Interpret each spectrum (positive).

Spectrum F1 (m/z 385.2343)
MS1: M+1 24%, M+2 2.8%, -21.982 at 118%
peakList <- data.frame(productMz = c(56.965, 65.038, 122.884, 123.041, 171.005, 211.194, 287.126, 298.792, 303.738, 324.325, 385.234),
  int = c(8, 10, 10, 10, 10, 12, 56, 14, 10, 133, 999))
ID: Best ion formula, uncertain: C22H34NaO4+. Retention time: 8.9 min.

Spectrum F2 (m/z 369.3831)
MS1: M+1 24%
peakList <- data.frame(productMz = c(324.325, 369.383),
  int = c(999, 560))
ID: [M+H]+ of C23H48N2O; probably Stearamidopropyl dimethylamine, CCCCCCCCCCCCCCCCCC(=O)NCCCN(C)C or a near isomer. Class: Fatty Acyls. This scan alone may not settle the call. Retention time: 8.9 min.
Structure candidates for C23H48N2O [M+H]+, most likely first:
  77% Stearamidopropyl dimethylamine, CCCCCCCCCCCCCCCCCC(=O)NCCCN(C)C
  23% none of these
Peak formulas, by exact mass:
  369.383 precursor
  324.325 C21H42NO+ loss of C2H7N

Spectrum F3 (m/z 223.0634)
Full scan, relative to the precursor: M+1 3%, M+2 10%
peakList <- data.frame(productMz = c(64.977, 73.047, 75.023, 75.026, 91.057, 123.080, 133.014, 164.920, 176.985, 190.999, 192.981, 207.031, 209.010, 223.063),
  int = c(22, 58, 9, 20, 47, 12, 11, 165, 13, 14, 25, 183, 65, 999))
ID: Reads as siloxane background ion. Retention time: 8.9 min.

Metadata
Organism or sample type: Homo sapiens
Instrument: Thermo Q Exactive Orbitrap
Sample: time: 24 hours; method: reversed phase C18, positive mode; genotype: wild type; material: lung cancer cells; strain: A549; sample source: A549 cell line
Study: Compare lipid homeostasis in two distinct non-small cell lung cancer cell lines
